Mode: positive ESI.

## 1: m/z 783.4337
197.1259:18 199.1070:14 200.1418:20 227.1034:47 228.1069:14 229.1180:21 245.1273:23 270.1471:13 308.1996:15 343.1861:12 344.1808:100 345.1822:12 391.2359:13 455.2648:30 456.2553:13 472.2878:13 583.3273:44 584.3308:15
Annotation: Not annotated. Observed at 4.5 min.

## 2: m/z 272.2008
83.0852:1 99.0100:1 132.9789:1 145.0513:2 146.0598:2[C9H8NO+] 159.0673:33[C10H9NO+•] 160.0755:5[C10H10NO+] 168.0829:1 172.0760:10[C11H10NO+] 173.0828:4[C11H11NO+•] 174.0912:1 177.1229:1 184.0735:4 185.0802:5 186.0880:2 187.0931:2 270.1843:2 272.2014:100[precursor]
Annotation: Tentatively 2-Nonylquinolin-4(1h)-One, CCCCCCCCCc1cc(=O)c2ccccc2[nH]1 (C18H25NO, [M+H]+). Class: Quinolines and derivatives. Observed at 6.4 min.
Structure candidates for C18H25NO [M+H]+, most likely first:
  2-Nonylquinolin-4(1h)-One, CCCCCCCCCc1cc(=O)c2ccccc2[nH]1: 0.63
  3-methyl-2-octyl-1H-quinolin-4-one, CCCCCCCCc1[nH]c2ccccc2c(=O)c1C: 0.04
  none of these: 0.33

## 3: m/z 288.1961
95.0848:5[C7H11+] 110.0713:3 144.0448:4[C9H6NO+] 147.0352:5 158.0621:6 159.0683:70[C10H9NO+•] 162.0525:7 163.0600:6 165.8655:4 172.0754:9[C11H10NO+] 186.0908:4[C12H12NO+] 200.1040:6 210.0777:4 214.1262:4 243.1595:3 261.0853:4 270.1853:5[C18H24NO+] 288.1954:100[precursor]
Annotation: Tentative composition C18H26NO2+. This scan alone may not settle the call. Observed at 6.3 min.

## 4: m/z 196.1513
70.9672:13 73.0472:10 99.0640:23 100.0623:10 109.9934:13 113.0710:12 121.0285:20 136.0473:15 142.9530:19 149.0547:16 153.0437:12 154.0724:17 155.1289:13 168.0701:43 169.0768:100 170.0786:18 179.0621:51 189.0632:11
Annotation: Not annotated. Observed at 6.3 min.

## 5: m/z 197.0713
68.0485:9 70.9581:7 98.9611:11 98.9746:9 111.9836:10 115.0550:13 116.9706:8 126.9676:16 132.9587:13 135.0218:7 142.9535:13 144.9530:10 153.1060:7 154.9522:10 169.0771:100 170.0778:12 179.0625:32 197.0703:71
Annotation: C12H9N2O+; most likely C12H8N2O as [M+H]+. No structure assigned. Observed at 6.1 min.

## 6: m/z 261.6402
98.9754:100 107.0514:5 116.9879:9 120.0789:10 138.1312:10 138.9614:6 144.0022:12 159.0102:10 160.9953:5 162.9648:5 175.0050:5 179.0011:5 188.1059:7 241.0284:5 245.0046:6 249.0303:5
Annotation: Likely inorganic or metal-containing ion. This scan alone may not settle the call. Observed at 4.8 min.

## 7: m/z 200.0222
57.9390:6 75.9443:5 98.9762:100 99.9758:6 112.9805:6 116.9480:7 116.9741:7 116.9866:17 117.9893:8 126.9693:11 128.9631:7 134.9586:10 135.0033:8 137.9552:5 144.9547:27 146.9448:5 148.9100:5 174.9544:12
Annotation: Likely inorganic or metal-containing ion. Observed at 5.7 min.

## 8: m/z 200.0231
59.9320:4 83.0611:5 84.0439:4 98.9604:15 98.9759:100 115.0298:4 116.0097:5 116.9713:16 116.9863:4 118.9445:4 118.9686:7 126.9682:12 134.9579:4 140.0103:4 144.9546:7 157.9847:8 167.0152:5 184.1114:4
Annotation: Likely inorganic or metal-containing ion. Observed at 5.3 min.

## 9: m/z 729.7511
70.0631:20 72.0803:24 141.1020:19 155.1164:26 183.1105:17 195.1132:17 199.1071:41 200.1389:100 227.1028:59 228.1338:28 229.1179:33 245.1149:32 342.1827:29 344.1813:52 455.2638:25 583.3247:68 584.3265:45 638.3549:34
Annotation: Fragments with one fitting formula: 141.1020 C7H13N2O+, 72.0803 C4H10N+. Observed at 4.2 min.

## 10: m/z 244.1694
100.9714:4 101.0064:8 102.9675:6 118.0925:6 120.0803:4[C8H10N+] 132.0782:4 135.0019:4 138.0349:7 143.0252:5 145.0129:7 154.0738:4 159.0683:73[C10H9NO+•] 160.0713:21 172.0777:17 173.0809:6 174.0956:5 179.0452:4 244.1699:100[precursor]
Annotation: C16H22NO+; most likely C16H21NO as [M+H]+. No structure assigned. This scan alone may not settle the call. Observed at 5.4 min.
Structure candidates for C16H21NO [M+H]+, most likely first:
  HHQ, CCCCCCCc1cc(=O)c2ccccc2[nH]1: 0.25
  2-(5-methylhexyl)-1H-quinolin-4-one, CC(C)CCCCc1cc(=O)c2ccccc2[nH]1: 0.11
  none of these: 0.64

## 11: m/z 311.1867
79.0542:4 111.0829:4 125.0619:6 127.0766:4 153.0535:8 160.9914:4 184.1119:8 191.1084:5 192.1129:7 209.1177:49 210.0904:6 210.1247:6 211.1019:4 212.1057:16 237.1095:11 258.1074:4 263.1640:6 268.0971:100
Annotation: Tentative composition C17H27O5+. This scan alone may not settle the call. Some main peaks are unassigned, so the spectrum may be mixed. Observed at 5.5 min.

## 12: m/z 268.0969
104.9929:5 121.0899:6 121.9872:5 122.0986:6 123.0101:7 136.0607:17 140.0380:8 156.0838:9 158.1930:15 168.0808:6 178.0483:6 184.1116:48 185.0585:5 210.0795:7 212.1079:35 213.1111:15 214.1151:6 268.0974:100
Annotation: Tentative composition C16H14NO3+. Observed at 5.7 min.

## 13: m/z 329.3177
98.9841:13 268.2642:100[C17H34NO+] 269.2669:21
Annotation: Tentative composition C19H41N2O2+. This scan alone may not settle the call. Observed at 5.6 min.
Structure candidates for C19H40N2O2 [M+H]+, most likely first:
  N,N-dimethyl-3-(tetradecanoylamino)propan-1-amine oxide, CCCCCCCCCCCCCC(=O)NCCC[N+](C)(C)[O-]: 0.35
  none of these: 0.65

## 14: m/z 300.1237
117.0004:5 140.0052:6 165.1669:4 171.1031:5 183.0660:4 184.1145:7 185.1294:4 207.1179:5 207.1402:4 212.1049:14 234.7616:4 237.1219:4 240.1073:4 240.2317:74 241.2383:4 268.0964:100[C16H14NO3+] 269.1007:12 284.0514:5
Annotation: C17H18NO4+; most likely C17H17NO4 as [M+H]+. No structure assigned. This scan alone may not settle the call. Observed at 5.3 min.
Structure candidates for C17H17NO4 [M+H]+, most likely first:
  COC(=O)c1cc2cc3c4c(c2oc1=O)CCCN4CCC3 (in silico): 0.17
  none of these: 0.83

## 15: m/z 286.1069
184.1122:10[C13H14N+] 212.1066:16[C14H14NO+] 268.0968:100[C16H14NO3+] 269.1004:13
Annotation: [M+H]+ of C16H15NO4, probably Coumarin 343, O=C(O)c1cc2cc3c4c(c2oc1=O)CCCN4CCC3. Class: Coumarins and derivatives. Observed at 5.1 min.
Structure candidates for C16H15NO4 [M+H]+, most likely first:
  Coumarin 343, O=C(O)c1cc2cc3c4c(c2oc1=O)CCCN4CCC3: 0.82
  none of these: 0.18

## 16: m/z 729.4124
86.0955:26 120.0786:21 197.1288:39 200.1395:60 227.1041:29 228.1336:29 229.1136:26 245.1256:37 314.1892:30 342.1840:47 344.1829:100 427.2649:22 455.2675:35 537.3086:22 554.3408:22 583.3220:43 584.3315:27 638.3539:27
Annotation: Fragments with one fitting formula: 86.0955 C5H12N+. Observed at 4.3 min.

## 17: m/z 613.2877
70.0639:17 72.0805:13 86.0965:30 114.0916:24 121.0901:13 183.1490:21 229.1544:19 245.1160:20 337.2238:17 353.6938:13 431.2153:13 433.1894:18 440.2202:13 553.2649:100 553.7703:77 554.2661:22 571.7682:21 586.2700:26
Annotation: Mass differences fit C2H4O2 to 553.2649. Fragments with one fitting formula: 114.0916 C6H12NO+, 86.0965 C5H12N+, 72.0805 C4H10N+. Observed at 4.2 min.

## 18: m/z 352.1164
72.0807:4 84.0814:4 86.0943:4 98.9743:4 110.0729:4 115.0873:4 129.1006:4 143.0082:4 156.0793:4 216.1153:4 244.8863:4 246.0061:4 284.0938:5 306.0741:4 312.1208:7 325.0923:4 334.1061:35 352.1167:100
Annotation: Tentative composition C20H18NO5+. This scan alone may not settle the call. Observed at 4.5 min.

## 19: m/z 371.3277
61.0375:6 100.0828:5 112.1120:5[C7H14N+] 116.9831:6 149.1364:6 160.9590:11 168.0379:6 191.0252:8 203.0029:6 205.0154:6 213.0452:6 228.0531:6 232.8136:6 253.0981:6 268.2639:100[C17H34NO+] 269.2686:29 270.2748:7 314.9257:5
Annotation: Tentative composition C21H43N2O3+. This scan alone may not settle the call. Observed at 5.9 min.

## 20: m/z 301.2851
160.9906:3 183.1743:12[C12H23O+] 240.2319:100[C15H30NO+] 241.2371:11
Annotation: Likely lauramidopropyl dimethylamine oxide, CCCCCCCCCCCC(=O)NCCC[N+](C)(C)[O-] or a close isomer (C17H36N2O2, [M+H]+). Class: Fatty Acyls. Observed at 5.0 min.
Structure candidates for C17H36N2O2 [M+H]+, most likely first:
  lauramidopropyl dimethylamine oxide, CCCCCCCCCCCC(=O)NCCC[N+](C)(C)[O-]: 0.76
  none of these: 0.24

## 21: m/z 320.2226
71.0842:7 95.0848:5[C7H11+] 103.0576:7 104.9925:6 120.0811:100[C8H10N+] 121.0836:20 130.0865:6[C6H12NO2+] 131.0471:7 143.1229:7 149.0561:7 155.1424:7[C10H19O+] 159.1167:7[C12H15+] 166.0861:24[C9H12NO2+] 176.8588:7 176.9258:6 259.1651:6
Annotation: Tentatively Phe-C10:0, CCCCCCCCCC(=O)NC(Cc1ccccc1)C(=O)O or a related isomer (C19H29NO3, [M+H]+). This scan alone may not settle the call. Observed at 6.5 min.
Structure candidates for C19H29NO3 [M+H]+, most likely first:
  Phe-C10:0, CCCCCCCCCC(=O)NC(Cc1ccccc1)C(=O)O: 0.28
  2-(3,7-dimethyloctanoylamino)-3-phenylpropanoic acid, CC(C)CCCC(C)CC(=O)NC(Cc1ccccc1)C(=O)O: 0.04
  none of these: 0.68

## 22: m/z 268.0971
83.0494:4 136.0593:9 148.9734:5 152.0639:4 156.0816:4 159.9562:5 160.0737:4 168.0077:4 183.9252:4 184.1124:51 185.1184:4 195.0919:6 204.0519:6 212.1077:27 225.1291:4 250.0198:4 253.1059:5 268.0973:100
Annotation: Tentative composition C16H14NO3+. Observed at 5.1 min.

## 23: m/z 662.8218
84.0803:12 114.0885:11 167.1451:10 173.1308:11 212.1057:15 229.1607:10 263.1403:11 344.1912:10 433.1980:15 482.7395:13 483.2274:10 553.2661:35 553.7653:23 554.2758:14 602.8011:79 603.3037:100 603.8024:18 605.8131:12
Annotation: Mass differences fit C2H4O2 to 602.8011. Fragments with one fitting formula: 84.0803 C5H10N+. Observed at 4.4 min.

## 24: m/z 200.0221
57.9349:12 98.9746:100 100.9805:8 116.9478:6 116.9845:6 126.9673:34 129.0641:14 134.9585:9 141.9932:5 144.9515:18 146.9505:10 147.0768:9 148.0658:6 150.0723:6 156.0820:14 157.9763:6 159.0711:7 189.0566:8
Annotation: Likely inorganic or metal-containing ion. Observed at 6.4 min.

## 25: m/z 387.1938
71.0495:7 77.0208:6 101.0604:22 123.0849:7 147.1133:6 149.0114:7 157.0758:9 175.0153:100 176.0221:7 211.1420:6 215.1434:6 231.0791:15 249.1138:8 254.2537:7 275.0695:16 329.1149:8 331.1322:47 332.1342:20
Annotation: Fragments with one fitting formula: 157.0758 C10H9N2+, 71.0495 C4H7O+. Observed at 5.8 min.

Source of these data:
Acquired on: impact
Sample: setting: static 24-well plate, 37 C; medium: LB; run type: medium control; time: 72 h
Title: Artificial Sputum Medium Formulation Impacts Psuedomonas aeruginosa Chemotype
